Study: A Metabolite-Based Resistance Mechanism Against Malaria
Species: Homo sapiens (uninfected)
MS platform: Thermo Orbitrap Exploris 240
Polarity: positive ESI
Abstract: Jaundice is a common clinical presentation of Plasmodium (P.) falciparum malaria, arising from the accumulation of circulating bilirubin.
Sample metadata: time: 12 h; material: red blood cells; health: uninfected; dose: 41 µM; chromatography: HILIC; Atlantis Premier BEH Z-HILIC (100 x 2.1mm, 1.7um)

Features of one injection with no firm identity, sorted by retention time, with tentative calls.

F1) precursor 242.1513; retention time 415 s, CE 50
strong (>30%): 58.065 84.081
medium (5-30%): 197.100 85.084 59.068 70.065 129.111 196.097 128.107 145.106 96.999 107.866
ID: By mass alone: 128.107 C7H14NO+, 84.081 C5H10N+, 70.065 C4H8N+, 58.065 C3H8N+. No confident formula. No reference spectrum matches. The spectrum may be mixed.

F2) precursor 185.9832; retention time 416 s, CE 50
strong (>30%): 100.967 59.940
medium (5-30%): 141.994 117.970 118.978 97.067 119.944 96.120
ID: Reads as inorganic or metal-containing ion.

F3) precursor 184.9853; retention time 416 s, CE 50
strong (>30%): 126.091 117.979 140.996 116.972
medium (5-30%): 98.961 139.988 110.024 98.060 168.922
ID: Reads as inorganic or metal-containing ion. This scan alone may not settle the call.

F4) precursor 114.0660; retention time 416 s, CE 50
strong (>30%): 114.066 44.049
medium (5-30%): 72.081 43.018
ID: [M+H]+ of C4H7N3O, probably Creatinine, CN1CC(=O)NC1=N. Likely class: Carboxylic acids and derivatives.
Ranked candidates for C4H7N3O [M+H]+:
  86% Creatinine, CN1CC(=O)NC1=N
  14% other
Annotated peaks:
  43.018 = C2H3O+ loss of C2H5N3
  44.049 = C2H6N+ loss of C2H2N2O
  114.066 = precursor

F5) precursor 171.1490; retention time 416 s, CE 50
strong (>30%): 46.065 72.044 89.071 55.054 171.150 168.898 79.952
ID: [M+H]+ of C9H18N2O, probably 3-Cyclohexyl-1,1-dimethylurea, CN(C)C(=O)NC1CCCCC1. Likely class: Organic carbonic acids and derivatives.
Ranked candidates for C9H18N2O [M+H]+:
  90% 3-Cyclohexyl-1,1-dimethylurea, CN(C)C(=O)NC1CCCCC1
  10% other
Annotated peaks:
  46.065 = C2H8N+
  55.054 = C4H7+
  72.044 = C3H6NO+ loss of C6H13N
  89.071 = C3H9N2O+ loss of C6H10
  171.150 = precursor

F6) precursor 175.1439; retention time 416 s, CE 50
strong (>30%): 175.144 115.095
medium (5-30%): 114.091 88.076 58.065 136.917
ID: Ion formula C8H19N2O2+; adduct and structure open. The spectrum may be mixed.
Annotated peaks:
  58.065 = C3H8N+
  88.076 = C4H10NO+ loss of C4H9NO
  114.091 = C6H12NO+ loss of C2H7NO
  175.144 = precursor

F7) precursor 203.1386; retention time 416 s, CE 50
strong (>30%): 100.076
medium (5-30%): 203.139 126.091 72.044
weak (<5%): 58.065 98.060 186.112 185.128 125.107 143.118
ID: [M+H]+ of C9H18N2O3; best candidate, uncertain: N-Acetylisoputreanine, CC(=O)NCCCNCCCC(=O)O. Likely class: Carboxylic acids and derivatives.
Ranked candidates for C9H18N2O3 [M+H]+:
  68% N-Acetylisoputreanine, CC(=O)NCCCNCCCC(=O)O
  32% other
Annotated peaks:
  72.044 = C3H6NO+
  100.076 = C5H10NO+
  126.091 = C7H12NO+ loss of C2H7NO2
  203.139 = precursor

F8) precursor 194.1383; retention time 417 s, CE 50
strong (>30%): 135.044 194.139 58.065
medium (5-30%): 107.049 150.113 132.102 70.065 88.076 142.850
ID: Ion formula C8H20NO4+; adduct and structure open. The spectrum may be mixed.

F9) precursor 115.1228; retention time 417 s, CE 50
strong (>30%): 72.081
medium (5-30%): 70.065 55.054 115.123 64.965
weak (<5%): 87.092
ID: C6H15N2+; most likely C6H14N2 as [M+H]+. No structure assigned.
Ranked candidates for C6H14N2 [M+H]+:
  5% 2,4,5-trimethylimidazolidine, CC1NC(C)C(C)N1
  4% 2-methyl-1,3-diazepane, CC1NCCCCN1
  4% N'-ethenylbutane-1,4-diamine, C=CNCCCCN
  3% 2-(aziridin-1-yl)-2-methylpropan-1-amine, CC(C)(CN)N1CC1
  84% other
Annotated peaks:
  55.054 = C4H7+ loss of C2H8N2
  70.065 = C4H8N+ loss of C2H7N
  72.081 = C4H10N+ loss of C2H5N
  87.092 = C4H11N2+ loss of C2H4
  115.123 = precursor

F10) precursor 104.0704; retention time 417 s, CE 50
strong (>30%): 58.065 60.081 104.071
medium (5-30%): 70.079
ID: C4H10NO2+; most likely C4H9NO2 as [M+H]+. No structure assigned.
Annotated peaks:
  58.065 = C3H8N+ loss of CH2O2
  60.081 = C3H10N+ loss of CO2
  104.071 = precursor

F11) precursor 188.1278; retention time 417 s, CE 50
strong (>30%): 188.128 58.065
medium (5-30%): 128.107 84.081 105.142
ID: C9H18NO3+; most likely C9H17NO3 as [M+H]+. No structure assigned.
Annotated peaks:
  58.065 = C3H8N+
  84.081 = C5H10N+
  128.107 = C7H14NO+ loss of C2H4O2
  188.128 = precursor

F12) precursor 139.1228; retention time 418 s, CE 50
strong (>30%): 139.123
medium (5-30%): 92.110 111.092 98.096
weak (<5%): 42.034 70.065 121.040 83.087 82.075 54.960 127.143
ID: Ion formula C8H15N2+; adduct and structure open.
Annotated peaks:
  42.034 = C2H4N+ loss of C6H11N
  70.065 = C4H8N+ loss of C4H7N
  98.096 = C6H12N+ loss of C2H3N
  111.092 = C6H11N2+ loss of C2H4
  139.123 = precursor

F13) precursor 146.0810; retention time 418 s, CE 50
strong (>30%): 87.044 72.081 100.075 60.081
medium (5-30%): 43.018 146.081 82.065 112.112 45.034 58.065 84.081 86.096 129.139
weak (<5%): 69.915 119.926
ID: C6H12NO3+; most likely C6H11NO3 as [M+H]+. No structure assigned. The spectrum may be mixed.
Annotated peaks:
  43.018 = C2H3O+
  45.034 = C2H5O+
  58.065 = C3H8N+ loss of C3H4O3
  60.081 = C3H10N+ loss of C3H2O3
  72.081 = C4H10N+ loss of C2H2O3
  82.065 = C5H8N+ loss of CH2O2 + H2O
  84.081 = C5H10N+ loss of CH2O3
  87.044 = C4H7O2+ loss of C2H5NO
  100.075 = C5H10NO+ loss of CH2O2
  146.081 = precursor

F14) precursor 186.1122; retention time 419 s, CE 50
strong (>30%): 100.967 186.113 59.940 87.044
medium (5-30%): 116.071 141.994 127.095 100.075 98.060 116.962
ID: Ion formula C9H16NO3+; adduct and structure open. This scan alone may not settle the call. Some main peaks are unassigned, so the spectrum may be mixed. The spectrum may be mixed.

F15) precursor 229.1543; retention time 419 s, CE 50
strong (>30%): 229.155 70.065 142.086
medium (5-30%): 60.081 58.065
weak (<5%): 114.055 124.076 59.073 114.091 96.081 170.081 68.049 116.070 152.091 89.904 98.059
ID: [M]+ of C11H21N2O3; best candidate, uncertain: Tmap, CC(C(=O)N1CCCC1C(=O)[O-])[N+](C)(C)C. Likely class: Carboxylic acids and derivatives.
Ranked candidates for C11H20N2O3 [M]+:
  70% Tmap, CC(C(=O)N1CCCC1C(=O)[O-])[N+](C)(C)C
  30% other
Annotated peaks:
  58.065 = C3H8N+
  60.081 = C3H10N+
  70.065 = C4H8N+
  96.081 = C6H10N+
  114.055 = C5H8NO2+
  114.091 = C6H12NO+
  124.076 = C7H10NO+
  142.086 = C7H12NO2+ loss of C4H9NO
  229.155 = precursor
